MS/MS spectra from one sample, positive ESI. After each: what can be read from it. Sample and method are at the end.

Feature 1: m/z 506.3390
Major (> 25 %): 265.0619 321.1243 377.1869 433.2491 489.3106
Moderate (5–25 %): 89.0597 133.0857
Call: Tentatively bis(2,4-ditert-butylphenyl) methyl phosphate, COP(=O)(Oc1ccc(C(C)(C)C)cc1C(C)(C)C)Oc1ccc(C(C)(C)C)cc1C(C)(C)C (C29H45O4P, [M+NH4]+). Confidence 0.64. Eluted at 715 s.
Peaks: m/z 265.0619 C13H14O4P+; m/z 321.1243 C17H22O4P+ loss of C12H27N; m/z 377.1869 C21H30O4P+ loss of C8H19N; m/z 433.2491 C25H38O4P+ loss of C4H11N; m/z 489.3106 C29H46O4P+ loss of NH3
Structure candidates for C29H45O4P [M+NH4]+, most likely first: 0.64 bis(2,4-ditert-butylphenyl) methyl phosphate, COP(=O)(Oc1ccc(C(C)(C)C)cc1C(C)(C)C)Oc1ccc(C(C)(C)C)cc1C(C)(C)C; 0.36 not listed

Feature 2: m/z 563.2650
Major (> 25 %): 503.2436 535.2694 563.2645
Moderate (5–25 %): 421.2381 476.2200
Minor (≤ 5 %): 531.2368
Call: Best ion formula, uncertain: C34H35N4O4+. Class: Tetrapyrroles and derivatives. Confidence 0.82. Eluted at 718 s.
Peaks: m/z 503.2436 C32H31N4O2+ loss of C2H4O2; m/z 531.2368 C33H31N4O3+ loss of CH4O; m/z 535.2694 C33H35N4O3+ loss of CO; m/z 563.2645 C34H35N4O4+ (precursor)
Structure candidates for C34H34N4O4 [M+H]+, most likely first: 0.20 C=CC1=C(C)c2cc3[nH]c(cc4nc(cc5[nH]c(cc1n2)c(C)c5CCC(=O)O)C(CCOC=O)=C4C)c(C)c3C=C; 0.80 not listed

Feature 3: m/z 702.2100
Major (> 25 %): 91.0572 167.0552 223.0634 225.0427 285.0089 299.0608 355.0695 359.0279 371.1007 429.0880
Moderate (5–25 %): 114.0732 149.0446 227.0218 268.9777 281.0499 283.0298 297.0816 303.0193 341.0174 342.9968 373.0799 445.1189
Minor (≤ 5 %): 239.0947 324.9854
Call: Reads as siloxane background ion. Confidence 0.95. Eluted at 715 s.

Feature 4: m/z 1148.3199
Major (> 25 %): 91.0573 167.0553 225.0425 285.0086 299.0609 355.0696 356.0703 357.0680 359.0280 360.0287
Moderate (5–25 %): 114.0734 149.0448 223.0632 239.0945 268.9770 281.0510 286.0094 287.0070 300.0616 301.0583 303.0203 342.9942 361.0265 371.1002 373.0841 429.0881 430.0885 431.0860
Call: Reads as siloxane background ion. Confidence 0.95. Eluted at 716 s.

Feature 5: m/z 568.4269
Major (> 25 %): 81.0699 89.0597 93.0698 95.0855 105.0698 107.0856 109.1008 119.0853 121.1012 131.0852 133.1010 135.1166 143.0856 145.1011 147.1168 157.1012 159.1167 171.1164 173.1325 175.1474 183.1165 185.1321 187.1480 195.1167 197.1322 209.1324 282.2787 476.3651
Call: Fragments with one fitting formula: 173.1325 C13H17+, 171.1164 C13H15+, 159.1167 C12H15+, 157.1012 C12H13+, 147.1168 C11H15+, 143.0856 C11H11+, 135.1166 C10H15+, 131.0852 C10H11+, 119.0853 C9H11+, 109.1008 C8H13+, 107.0856 C8H11+, 105.0698 C8H9+, 95.0855 C7H11+, 93.0698 C7H9+, 89.0597 C4H9O2+, 81.0699 C6H9+. Possible markers: 89.0597 (polyethylene glycol unit). Eluted at 715 s.

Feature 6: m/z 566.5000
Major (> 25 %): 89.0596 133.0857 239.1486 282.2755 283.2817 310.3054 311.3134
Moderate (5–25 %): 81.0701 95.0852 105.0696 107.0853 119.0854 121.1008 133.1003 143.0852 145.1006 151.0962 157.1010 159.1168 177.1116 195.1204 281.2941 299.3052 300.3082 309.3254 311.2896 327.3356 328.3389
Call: Fragments with one fitting formula: 159.1168 C12H15+, 157.1010 C12H13+, 151.0962 C6H15O4+, 143.0852 C11H11+, 119.0854 C9H11+, 107.0853 C8H11+, 105.0696 C8H9+, 95.0852 C7H11+, 89.0596 C4H9O2+, 81.0701 C6H9+. Possible markers: 89.0596 (polyethylene glycol unit). Eluted at 714 s.

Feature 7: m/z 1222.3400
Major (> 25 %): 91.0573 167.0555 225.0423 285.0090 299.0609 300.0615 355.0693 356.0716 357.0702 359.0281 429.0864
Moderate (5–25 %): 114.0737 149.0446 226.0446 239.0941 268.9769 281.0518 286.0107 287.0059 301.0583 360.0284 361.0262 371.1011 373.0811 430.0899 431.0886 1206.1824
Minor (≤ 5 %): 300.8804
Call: Reads as siloxane background ion. Confidence 0.95. Eluted at 718 s.

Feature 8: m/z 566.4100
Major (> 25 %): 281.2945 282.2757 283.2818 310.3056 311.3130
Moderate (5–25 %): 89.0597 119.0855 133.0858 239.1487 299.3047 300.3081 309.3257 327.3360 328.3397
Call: Fragments with one fitting formula: 119.0855 C9H11+, 89.0597 C4H9O2+. Possible markers: 89.0597 (polyethylene glycol unit). Eluted at 717 s.
